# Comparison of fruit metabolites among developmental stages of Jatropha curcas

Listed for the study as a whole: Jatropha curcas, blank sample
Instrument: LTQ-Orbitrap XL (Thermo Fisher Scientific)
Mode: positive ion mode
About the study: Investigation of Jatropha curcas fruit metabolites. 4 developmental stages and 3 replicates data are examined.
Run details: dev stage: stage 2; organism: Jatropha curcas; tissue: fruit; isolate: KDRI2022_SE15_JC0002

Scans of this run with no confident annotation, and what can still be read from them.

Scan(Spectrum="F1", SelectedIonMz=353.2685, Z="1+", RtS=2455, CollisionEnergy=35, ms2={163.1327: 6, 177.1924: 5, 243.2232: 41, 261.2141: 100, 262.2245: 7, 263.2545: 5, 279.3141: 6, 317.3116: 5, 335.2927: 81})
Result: Ion formula C21H37O4+; adduct and structure open. This scan alone may not settle the call. Much of the strong signal is not assigned to this ion.

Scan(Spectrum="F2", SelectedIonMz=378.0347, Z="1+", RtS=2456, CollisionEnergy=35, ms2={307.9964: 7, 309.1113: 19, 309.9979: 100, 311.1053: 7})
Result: Reads as inorganic or metal-containing ion. This scan alone may not settle the call.

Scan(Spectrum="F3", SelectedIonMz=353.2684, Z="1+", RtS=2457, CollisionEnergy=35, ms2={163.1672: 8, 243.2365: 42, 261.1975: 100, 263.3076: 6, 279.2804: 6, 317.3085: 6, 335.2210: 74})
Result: Ion formula C21H37O4+; adduct and structure open. This scan alone may not settle the call. Much of the strong signal is not assigned to this ion.

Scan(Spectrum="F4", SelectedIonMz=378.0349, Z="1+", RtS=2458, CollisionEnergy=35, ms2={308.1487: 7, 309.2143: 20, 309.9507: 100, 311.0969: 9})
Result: Reads as inorganic or metal-containing ion.

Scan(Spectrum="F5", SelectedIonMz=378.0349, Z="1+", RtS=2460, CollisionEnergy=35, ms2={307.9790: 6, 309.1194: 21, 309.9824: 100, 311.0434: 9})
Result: Reads as inorganic or metal-containing ion.

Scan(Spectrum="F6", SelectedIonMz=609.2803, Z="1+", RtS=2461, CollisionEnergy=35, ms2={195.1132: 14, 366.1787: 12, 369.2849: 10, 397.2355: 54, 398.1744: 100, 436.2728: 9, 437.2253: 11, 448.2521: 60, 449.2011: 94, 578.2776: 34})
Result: [M+H]+ of C33H40N2O9; best candidate, uncertain: Reserpine, COC(=O)C1C2CC3c4[nH]c5cc(OC)ccc5c4CCN3CC2CC(OC(=O)c2cc(OC)c(OC)c(OC)c2)C1OC. This scan alone may not settle the call.
Possible structures for C33H40N2O9 [M+H]+ (probability): Reserpine, COC(=O)C1C2CC3c4[nH]c5cc(OC)ccc5c4CCN3CC2CC(OC(=O)c2cc(OC)c(OC)c(OC)c2)C1OC (0.52) | Methoserpidine, COC(=O)C1C2CC3c4[nH]c5ccc(OC)cc5c4CCN3CC2CC(OC(=O)c2cc(OC)c(OC)c(OC)c2)C1OC (0.10) | not listed (0.38)
Peaks: m/z 437.2253 C22H33N2O7+ | m/z 398.1744 C26H24NO3+ | m/z 195.1132 C10H15N2O2+

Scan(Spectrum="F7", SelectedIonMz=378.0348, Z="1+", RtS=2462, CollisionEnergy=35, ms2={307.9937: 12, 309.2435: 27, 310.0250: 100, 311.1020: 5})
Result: Reads as inorganic or metal-containing ion. This scan alone may not settle the call.

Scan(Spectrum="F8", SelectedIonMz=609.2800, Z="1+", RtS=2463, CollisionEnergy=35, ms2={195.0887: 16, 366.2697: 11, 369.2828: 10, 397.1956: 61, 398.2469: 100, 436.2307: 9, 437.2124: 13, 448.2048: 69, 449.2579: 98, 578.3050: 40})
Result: [M+H]+ of C33H40N2O9; best candidate, uncertain: Reserpine, COC(=O)C1C2CC3c4[nH]c5cc(OC)ccc5c4CCN3CC2CC(OC(=O)c2cc(OC)c(OC)c(OC)c2)C1OC. This scan alone may not settle the call.
Possible structures for C33H40N2O9 [M+H]+ (probability): Reserpine, COC(=O)C1C2CC3c4[nH]c5cc(OC)ccc5c4CCN3CC2CC(OC(=O)c2cc(OC)c(OC)c(OC)c2)C1OC (0.52) | Methoserpidine, COC(=O)C1C2CC3c4[nH]c5ccc(OC)cc5c4CCN3CC2CC(OC(=O)c2cc(OC)c(OC)c(OC)c2)C1OC (0.10) | not listed (0.38)
Peaks: m/z 449.2579 C31H33N2O+ | m/z 437.2124 C30H29O3+ | m/z 398.2469 C28H32NO+

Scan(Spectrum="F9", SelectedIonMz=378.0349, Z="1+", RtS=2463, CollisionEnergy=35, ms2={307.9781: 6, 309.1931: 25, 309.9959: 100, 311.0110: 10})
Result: Reads as inorganic or metal-containing ion. This scan alone may not settle the call.

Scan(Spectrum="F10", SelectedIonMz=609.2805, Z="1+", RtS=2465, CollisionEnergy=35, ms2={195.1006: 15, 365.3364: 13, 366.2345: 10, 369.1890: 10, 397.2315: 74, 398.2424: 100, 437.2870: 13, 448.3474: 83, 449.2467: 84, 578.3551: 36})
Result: [M+H]+ of C33H40N2O9; best candidate, uncertain: Reserpine, COC(=O)C1C2CC3c4[nH]c5cc(OC)ccc5c4CCN3CC2CC(OC(=O)c2cc(OC)c(OC)c(OC)c2)C1OC. This scan alone may not settle the call.
Possible structures for C33H40N2O9 [M+H]+ (probability): Reserpine, COC(=O)C1C2CC3c4[nH]c5cc(OC)ccc5c4CCN3CC2CC(OC(=O)c2cc(OC)c(OC)c(OC)c2)C1OC (0.52) | Methoserpidine, COC(=O)C1C2CC3c4[nH]c5ccc(OC)cc5c4CCN3CC2CC(OC(=O)c2cc(OC)c(OC)c(OC)c2)C1OC (0.10) | not listed (0.38)
Peaks: m/z 437.2870 C32H37O+ | m/z 397.2315 C20H33N2O6+ | m/z 195.1006 C11H15O3+

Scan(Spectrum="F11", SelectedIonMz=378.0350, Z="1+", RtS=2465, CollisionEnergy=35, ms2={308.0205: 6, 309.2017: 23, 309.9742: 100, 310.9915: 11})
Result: Reads as inorganic or metal-containing ion. This scan alone may not settle the call.

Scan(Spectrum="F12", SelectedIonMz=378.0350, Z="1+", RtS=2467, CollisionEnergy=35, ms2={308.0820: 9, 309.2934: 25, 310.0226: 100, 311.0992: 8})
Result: Reads as inorganic or metal-containing ion. This scan alone may not settle the call.

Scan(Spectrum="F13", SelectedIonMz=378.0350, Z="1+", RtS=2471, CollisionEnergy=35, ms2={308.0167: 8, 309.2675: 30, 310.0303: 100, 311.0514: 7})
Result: Reads as inorganic or metal-containing ion. This scan alone may not settle the call.

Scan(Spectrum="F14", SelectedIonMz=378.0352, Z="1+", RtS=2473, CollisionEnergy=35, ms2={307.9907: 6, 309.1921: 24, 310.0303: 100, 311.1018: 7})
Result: Reads as inorganic or metal-containing ion. This scan alone may not settle the call.

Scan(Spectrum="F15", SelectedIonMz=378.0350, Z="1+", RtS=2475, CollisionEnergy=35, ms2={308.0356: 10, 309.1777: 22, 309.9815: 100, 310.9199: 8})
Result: Reads as inorganic or metal-containing ion. This scan alone may not settle the call.

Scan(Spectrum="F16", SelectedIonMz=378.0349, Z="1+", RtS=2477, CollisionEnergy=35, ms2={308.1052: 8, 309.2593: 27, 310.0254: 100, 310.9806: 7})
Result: Reads as inorganic or metal-containing ion. This scan alone may not settle the call.

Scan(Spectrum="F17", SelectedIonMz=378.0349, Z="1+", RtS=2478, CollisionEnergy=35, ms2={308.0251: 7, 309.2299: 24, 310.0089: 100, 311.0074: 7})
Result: Reads as inorganic or metal-containing ion. This scan alone may not settle the call.

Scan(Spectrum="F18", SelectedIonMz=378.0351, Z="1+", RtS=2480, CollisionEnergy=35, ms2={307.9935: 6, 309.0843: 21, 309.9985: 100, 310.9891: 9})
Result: Reads as inorganic or metal-containing ion. This scan alone may not settle the call.

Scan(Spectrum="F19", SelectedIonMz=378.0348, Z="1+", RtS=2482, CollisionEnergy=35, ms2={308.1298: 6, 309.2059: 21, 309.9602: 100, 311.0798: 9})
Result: Reads as inorganic or metal-containing ion. This scan alone may not settle the call.

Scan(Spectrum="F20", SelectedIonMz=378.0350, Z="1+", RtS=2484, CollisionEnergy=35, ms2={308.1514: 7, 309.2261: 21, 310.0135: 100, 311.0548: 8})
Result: Reads as inorganic or metal-containing ion. This scan alone may not settle the call.

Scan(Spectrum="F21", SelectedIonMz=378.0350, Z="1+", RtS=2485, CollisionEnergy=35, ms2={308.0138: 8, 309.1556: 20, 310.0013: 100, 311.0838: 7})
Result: Reads as inorganic or metal-containing ion. This scan alone may not settle the call.

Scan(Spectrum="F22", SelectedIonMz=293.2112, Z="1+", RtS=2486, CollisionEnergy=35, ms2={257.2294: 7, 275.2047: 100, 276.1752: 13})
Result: Best ion formula, uncertain: C18H29O3+. This scan alone may not settle the call.

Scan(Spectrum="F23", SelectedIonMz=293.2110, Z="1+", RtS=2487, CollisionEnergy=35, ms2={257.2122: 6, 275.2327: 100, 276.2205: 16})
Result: Best ion formula, uncertain: C18H29O3+. This scan alone may not settle the call. Much of the strong signal is not assigned to this ion.

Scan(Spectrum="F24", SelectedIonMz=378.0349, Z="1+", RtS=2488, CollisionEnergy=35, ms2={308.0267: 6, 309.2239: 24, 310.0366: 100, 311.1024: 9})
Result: Reads as inorganic or metal-containing ion. This scan alone may not settle the call.

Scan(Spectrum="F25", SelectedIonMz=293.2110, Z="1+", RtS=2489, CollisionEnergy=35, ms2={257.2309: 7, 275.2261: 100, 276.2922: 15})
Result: Best ion formula, uncertain: C18H29O3+. This scan alone may not settle the call. Much of the strong signal is not assigned to this ion.

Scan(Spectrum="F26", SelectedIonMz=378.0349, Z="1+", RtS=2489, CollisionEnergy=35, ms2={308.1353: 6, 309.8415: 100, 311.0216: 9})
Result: Reads as inorganic or metal-containing ion. This scan alone may not settle the call.

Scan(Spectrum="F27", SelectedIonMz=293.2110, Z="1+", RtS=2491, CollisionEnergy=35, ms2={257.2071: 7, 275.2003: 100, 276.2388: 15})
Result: Best ion formula, uncertain: C18H29O3+. This scan alone may not settle the call.
Peaks: m/z 275.2003 C18H27O2+

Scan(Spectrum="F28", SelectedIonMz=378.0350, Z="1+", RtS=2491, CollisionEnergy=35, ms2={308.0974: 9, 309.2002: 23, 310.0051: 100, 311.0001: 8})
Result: Reads as inorganic or metal-containing ion. This scan alone may not settle the call.

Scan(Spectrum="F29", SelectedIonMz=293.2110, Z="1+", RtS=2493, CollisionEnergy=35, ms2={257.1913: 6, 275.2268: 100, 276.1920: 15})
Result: Best ion formula, uncertain: C18H29O3+. This scan alone may not settle the call. Much of the strong signal is not assigned to this ion.

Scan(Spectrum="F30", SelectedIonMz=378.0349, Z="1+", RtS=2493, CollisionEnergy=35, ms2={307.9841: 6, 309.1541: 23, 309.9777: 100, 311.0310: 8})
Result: Reads as inorganic or metal-containing ion. This scan alone may not settle the call.

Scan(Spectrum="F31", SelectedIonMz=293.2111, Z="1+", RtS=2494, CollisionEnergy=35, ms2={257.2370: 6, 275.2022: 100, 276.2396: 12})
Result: Ion formula C18H29O3+; adduct and structure open. This scan alone may not settle the call.
Possible structures for C18H28O3 [M+H]+ (probability): 8-[3-oxo-2-[(E)-pent-2-enyl]cyclopenten-1-yl]octanoic acid, CCC=CCC1=C(CCCCCCCC(=O)O)CCC1=O (0.15) | not listed (0.85)
Peaks: m/z 275.2022 C18H27O2+

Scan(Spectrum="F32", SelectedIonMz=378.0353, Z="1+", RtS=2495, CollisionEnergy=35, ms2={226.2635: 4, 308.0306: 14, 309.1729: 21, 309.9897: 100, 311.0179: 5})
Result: Reads as inorganic or metal-containing ion. This scan alone may not settle the call.

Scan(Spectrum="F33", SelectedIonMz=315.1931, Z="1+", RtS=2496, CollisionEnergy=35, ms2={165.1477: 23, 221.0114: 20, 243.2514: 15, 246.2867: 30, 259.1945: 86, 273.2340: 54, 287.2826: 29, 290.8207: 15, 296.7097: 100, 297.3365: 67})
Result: Best ion formula, uncertain: C18H28NaO3+. This ion alone may not settle the call. Much of the strong signal is not assigned to this ion.

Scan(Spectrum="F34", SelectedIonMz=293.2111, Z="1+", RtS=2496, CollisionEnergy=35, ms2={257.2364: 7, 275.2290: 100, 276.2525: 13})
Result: Ion formula C18H29O3+; adduct and structure open. This scan alone may not settle the call. Much of the strong signal is not assigned to this ion.
